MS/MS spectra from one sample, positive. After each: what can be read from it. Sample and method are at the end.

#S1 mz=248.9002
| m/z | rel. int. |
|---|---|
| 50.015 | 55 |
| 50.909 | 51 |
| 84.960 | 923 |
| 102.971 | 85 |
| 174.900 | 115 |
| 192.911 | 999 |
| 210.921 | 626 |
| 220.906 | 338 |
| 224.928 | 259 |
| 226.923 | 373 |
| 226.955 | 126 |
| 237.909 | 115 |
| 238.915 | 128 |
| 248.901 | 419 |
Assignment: Likely inorganic or metal-containing ion. Observed at 0.2 min.

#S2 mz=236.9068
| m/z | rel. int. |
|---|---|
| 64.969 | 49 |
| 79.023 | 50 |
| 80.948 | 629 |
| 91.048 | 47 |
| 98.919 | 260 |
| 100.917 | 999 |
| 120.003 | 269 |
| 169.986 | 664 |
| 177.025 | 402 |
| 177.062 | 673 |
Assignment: Likely inorganic or metal-containing ion. A better scan would help confirm this. Observed at 0.2 min.

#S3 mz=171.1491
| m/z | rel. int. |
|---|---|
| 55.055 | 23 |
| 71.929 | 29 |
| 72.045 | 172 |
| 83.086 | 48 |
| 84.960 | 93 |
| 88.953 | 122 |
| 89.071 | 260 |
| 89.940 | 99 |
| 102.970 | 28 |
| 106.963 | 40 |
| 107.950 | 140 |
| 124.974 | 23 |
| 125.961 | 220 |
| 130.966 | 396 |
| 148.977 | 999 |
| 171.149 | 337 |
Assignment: Best ion formula, uncertain: C9H19N2O+. Much of the strong signal is not assigned to this ion. Observed at 0.1 min.

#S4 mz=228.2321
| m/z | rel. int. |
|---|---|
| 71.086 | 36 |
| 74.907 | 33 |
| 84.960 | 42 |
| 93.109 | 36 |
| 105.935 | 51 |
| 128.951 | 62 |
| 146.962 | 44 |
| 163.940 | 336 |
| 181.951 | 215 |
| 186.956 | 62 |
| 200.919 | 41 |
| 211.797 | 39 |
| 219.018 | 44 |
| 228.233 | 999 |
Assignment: Likely inorganic or metal-containing ion. Observed at 0.2 min.

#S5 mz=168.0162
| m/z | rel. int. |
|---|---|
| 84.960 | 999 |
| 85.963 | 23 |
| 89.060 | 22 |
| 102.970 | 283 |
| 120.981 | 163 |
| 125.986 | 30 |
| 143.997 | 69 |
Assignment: Likely inorganic or metal-containing ion. Observed at 0.2 min.

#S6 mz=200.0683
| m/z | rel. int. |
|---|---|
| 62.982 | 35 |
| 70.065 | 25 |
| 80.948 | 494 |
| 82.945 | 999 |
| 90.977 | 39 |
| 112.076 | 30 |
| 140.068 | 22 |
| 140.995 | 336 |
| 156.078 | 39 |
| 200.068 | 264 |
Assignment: Composition C7H15KNO3+; not identified further. This ion alone may not settle the call. Much of the strong signal is not assigned to this ion. Observed at 0.3 min.

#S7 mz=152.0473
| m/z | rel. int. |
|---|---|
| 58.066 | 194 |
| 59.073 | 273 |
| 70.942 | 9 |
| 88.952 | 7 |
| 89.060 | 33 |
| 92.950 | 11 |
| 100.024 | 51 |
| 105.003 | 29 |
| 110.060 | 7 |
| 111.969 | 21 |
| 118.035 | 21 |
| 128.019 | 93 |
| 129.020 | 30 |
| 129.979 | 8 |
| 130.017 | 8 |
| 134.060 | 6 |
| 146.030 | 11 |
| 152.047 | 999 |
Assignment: Low-mass fragments fit 89.060 C4H9O2+, 58.066 C3H8N+. Observed at 0.1 min.

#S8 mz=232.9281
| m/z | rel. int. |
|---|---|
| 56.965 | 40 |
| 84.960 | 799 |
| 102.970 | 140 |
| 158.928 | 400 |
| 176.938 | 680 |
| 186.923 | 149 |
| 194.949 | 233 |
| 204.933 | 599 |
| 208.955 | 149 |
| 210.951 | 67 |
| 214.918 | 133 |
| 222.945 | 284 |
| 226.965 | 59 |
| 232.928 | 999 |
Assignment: Likely inorganic or metal-containing ion. Observed at 0.2 min.

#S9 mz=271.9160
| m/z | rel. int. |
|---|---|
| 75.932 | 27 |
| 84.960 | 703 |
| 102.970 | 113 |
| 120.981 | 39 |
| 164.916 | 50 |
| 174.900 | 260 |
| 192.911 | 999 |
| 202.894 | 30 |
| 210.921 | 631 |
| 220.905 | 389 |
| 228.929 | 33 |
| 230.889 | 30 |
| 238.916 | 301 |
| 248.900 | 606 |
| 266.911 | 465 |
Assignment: Likely inorganic or metal-containing ion. Observed at 0.1 min.

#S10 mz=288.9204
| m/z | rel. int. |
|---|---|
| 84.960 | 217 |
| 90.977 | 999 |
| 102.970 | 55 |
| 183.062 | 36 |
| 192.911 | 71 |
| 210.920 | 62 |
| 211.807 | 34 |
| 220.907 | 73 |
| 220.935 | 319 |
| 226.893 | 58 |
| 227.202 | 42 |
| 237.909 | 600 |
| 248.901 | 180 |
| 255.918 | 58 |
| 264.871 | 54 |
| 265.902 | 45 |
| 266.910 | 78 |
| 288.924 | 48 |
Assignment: Likely inorganic or metal-containing ion. Observed at 0.1 min.

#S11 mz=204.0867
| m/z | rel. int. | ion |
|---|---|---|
| 55.935 | 49 |  |
| 60.045 | 999 | C2H6NO+ |
| 84.045 | 33 |  |
| 84.960 | 127 |  |
| 85.028 | 60 | C4H5O2+ |
| 105.935 | 39 |  |
| 123.946 | 40 |  |
| 126.055 | 112 | C6H8NO2+ loss of C2H6O3 |
| 128.951 | 136 |  |
| 135.945 | 42 |  |
| 139.982 | 31 |  |
| 146.961 | 120 |  |
| 153.956 | 34 |  |
| 163.002 | 108 |  |
| 163.940 | 306 |  |
| 181.951 | 177 |  |
| 187.096 | 38 |  |
| 204.087 | 142 | C8H14NO5+ precursor |
Assignment: Composition C8H14NO5+; not identified further. A better scan would help confirm this. Observed at 0.2 min.
Structure candidates, most likely first: N-Acetyl-glucopyranosylamine, CC(=O)NC1OC(CO)C(O)C(O)C1O as [M+H-H2O]+, p=0.09 | CC(=O)NC1=CC(O)C(O)C(CO)O1 as [M+H]+, p=0.05 | other, p=0.86

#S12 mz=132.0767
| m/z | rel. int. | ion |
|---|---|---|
| 86.097 | 232 |  |
| 87.055 | 30 |  |
| 90.055 | 999 | C3H8NO2+ loss of CH2N2 |
| 114.066 | 25 |  |
| 132.077 | 611 | C4H10N3O2+ precursor |
Assignment: Likely Creatine, CN(CC(=O)O)C(=N)N (C4H9N3O2, [M+H]+). Likely class: Carboxylic acids and derivatives. Observed at 0.3 min.
Structure candidates for C4H9N3O2 [M+H]+, most likely first: Creatine, CN(CC(=O)O)C(=N)N, p=0.89 | other, p=0.11

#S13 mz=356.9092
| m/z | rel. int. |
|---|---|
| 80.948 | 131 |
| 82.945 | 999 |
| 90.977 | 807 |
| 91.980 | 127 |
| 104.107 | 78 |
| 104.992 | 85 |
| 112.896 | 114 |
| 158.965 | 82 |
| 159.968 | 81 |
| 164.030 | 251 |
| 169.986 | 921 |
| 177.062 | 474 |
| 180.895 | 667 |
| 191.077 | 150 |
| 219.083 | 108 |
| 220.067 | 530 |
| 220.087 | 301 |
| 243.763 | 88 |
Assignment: Likely inorganic or metal-containing ion. A better scan would help confirm this. Observed at 0.2 min.

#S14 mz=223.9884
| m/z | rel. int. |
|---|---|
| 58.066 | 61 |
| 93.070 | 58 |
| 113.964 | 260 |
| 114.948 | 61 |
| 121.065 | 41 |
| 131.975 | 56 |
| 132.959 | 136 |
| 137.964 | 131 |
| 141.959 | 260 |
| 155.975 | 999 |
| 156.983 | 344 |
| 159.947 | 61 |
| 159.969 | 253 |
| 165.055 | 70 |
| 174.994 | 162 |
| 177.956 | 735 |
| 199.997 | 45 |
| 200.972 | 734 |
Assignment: Likely inorganic or metal-containing ion. Observed at 0.2 min.

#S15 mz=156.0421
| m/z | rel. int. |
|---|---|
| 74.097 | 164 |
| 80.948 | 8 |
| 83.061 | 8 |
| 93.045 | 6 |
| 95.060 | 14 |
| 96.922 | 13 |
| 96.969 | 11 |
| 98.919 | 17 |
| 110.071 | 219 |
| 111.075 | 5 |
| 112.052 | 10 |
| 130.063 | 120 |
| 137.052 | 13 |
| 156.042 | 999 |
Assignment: Likely inorganic or metal-containing ion. A better scan would help confirm this. Observed at 0.2 min.

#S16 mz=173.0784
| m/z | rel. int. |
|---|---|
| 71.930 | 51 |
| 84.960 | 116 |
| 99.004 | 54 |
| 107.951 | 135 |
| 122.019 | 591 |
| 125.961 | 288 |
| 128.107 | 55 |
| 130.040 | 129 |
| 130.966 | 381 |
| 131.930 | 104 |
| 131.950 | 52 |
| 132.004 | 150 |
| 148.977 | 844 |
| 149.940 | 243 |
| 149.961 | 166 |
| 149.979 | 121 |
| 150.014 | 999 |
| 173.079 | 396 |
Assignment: Likely inorganic or metal-containing ion. A better scan would help confirm this. Observed at 0.2 min.

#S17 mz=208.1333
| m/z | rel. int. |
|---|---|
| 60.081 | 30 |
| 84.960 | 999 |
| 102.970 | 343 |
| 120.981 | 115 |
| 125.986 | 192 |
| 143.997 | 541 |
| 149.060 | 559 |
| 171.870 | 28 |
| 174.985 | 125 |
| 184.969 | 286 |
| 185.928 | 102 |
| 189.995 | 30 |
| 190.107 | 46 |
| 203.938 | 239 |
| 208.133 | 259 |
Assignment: Best ion formula, uncertain: C12H18NO2+. Much of the strong signal is not assigned to this ion. Observed at 0.2 min.

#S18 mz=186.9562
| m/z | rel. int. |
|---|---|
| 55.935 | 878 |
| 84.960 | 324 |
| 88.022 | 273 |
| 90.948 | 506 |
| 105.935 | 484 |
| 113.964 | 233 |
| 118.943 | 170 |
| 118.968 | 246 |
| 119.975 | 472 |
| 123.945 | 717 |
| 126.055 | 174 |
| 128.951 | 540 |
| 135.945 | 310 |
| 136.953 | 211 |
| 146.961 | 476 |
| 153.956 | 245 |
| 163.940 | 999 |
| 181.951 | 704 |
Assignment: Likely inorganic or metal-containing ion. Observed at 0.1 min.

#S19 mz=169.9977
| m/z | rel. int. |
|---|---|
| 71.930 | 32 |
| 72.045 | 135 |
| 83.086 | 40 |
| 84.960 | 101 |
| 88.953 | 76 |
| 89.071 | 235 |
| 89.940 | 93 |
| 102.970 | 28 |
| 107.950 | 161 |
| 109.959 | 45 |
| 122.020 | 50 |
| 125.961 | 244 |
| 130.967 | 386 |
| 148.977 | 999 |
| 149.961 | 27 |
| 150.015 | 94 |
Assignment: Likely inorganic or metal-containing ion. Observed at 0.2 min.

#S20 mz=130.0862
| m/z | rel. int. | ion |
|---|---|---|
| 84.045 | 176 | C4H6NO+ loss of C2H6O |
| 84.081 | 999 | C5H10N+ loss of CH2O2 |
| 85.084 | 38 |  |
| 87.004 | 21 |  |
| 130.086 | 423 | C6H12NO2+ precursor |
Assignment: Tentatively Pipecolic acid, O=C(O)C1CCCCN1 (C6H11NO2, [M+H]+). Likely class: Carboxylic acids and derivatives. Observed at 0.2 min.
Structure candidates for C6H11NO2 [M+H]+, most likely first: Pipecolic acid, O=C(O)C1CCCCN1, p=0.69 | other, p=0.31

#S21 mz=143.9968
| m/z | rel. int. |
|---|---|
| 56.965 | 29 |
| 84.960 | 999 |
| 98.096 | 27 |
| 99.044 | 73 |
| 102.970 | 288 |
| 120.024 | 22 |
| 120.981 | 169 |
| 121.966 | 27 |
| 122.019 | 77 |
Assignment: Likely inorganic or metal-containing ion. Observed at 0.1 min.

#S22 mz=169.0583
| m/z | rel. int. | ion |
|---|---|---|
| 102.128 | 20 |  |
| 109.026 | 43 | C4H6NaO2+ loss of CH4N2O |
| 109.076 | 37 |  |
| 124.037 | 65 | C4H7NNaO2+ loss of CH3NO |
| 124.087 | 132 |  |
| 147.025 | 22 |  |
| 151.048 | 999 | C5H8N2NaO2+ loss of H2O |
| 151.087 | 22 |  |
| 152.032 | 402 | C5H7NNaO3+ loss of NH3 |
| 169.059 | 129 | C5H10N2NaO3+ precursor |
Assignment: Likely Glutamine, NC(=O)CCC(N)C(=O)O (C5H10N2O3, [M+Na]+). Likely class: Carboxylic acids and derivatives. Observed at 0.3 min.
Structure candidates for C5H10N2O3 [M+Na]+, most likely first: Glutamine, NC(=O)CCC(N)C(=O)O, p=0.81 | other, p=0.19

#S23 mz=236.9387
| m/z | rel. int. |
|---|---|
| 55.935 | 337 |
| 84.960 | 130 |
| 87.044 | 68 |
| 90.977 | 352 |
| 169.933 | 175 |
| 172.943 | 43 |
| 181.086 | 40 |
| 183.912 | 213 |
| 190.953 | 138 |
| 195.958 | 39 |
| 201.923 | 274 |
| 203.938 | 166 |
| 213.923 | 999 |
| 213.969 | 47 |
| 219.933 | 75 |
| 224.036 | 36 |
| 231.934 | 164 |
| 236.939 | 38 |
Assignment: Likely inorganic or metal-containing ion. Observed at 0.1 min.

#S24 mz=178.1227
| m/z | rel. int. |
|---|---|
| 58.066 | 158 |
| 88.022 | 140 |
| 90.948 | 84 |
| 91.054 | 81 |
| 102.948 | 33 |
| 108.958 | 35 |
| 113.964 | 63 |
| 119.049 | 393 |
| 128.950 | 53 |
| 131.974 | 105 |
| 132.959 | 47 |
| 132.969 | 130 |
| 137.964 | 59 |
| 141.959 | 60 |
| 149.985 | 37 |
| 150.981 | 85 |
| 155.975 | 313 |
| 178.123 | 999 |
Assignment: Composition C11H16NO+; not identified further. Observed at 0.2 min.

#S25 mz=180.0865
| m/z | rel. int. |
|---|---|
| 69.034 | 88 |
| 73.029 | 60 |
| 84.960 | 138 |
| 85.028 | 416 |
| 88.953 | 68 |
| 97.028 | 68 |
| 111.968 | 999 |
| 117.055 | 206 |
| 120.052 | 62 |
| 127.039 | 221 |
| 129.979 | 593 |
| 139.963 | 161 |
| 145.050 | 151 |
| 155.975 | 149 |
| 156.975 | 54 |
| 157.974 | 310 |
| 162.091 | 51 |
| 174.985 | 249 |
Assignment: Best ion formula, uncertain: C6H14NO5+. Much of the strong signal is not assigned to this ion. Observed at 0.1 min.
